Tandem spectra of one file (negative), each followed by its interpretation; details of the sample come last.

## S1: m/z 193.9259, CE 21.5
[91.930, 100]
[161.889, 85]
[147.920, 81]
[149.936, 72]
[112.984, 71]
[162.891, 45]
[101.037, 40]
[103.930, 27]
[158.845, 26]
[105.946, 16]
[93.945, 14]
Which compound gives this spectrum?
Reads as inorganic or metal-containing ion. Confidence 0.80. The spectrum may be mixed. Elutes at 1995 s.

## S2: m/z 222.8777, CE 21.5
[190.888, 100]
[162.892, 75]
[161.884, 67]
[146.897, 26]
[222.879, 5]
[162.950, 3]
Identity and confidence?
Reads as inorganic or metal-containing ion. Confidence 0.80. Elutes at 1996 s.

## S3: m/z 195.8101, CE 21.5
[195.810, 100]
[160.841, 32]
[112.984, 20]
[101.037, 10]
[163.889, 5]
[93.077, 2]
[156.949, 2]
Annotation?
Reads as inorganic or metal-containing ion. Confidence 0.80. Elutes at 1996 s.

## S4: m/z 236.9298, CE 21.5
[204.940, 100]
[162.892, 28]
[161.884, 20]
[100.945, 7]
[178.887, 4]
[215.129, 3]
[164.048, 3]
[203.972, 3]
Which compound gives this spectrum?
Reads as inorganic or metal-containing ion. Confidence 0.80. Elutes at 1996 s.

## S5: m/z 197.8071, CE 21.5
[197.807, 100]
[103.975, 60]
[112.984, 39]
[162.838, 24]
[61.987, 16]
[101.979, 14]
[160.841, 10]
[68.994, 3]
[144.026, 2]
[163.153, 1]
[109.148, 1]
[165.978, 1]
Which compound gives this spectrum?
Reads as inorganic or metal-containing ion. Confidence 0.80. The spectrum may be mixed. Elutes at 1996 s.

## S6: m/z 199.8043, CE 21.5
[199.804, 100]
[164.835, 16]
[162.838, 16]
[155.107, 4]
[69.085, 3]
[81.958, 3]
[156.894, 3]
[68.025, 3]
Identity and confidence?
Reads as inorganic or metal-containing ion. A better scan would help confirm this. Confidence 0.78. Elutes at 1997 s.

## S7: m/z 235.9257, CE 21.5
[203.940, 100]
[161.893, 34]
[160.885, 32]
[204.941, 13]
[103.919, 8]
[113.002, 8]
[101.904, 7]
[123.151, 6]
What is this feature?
Reads as inorganic or metal-containing ion. Confidence 0.80. Elutes at 1997 s.

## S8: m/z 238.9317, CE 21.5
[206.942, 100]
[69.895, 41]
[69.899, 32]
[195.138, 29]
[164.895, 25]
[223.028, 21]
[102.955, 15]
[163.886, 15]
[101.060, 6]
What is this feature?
Reads as inorganic or metal-containing ion. Confidence 0.80. Elutes at 1997 s.

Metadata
Organism: Solanum lycopersicum
MS platform: Thermo Q Exactive Plus Orbitrap
Method: C30 reversed phase, negative mode
Extract: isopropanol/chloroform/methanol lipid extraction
Material: roots
Strain: Moneymaker
Treatment: control (no waterlogging)
Run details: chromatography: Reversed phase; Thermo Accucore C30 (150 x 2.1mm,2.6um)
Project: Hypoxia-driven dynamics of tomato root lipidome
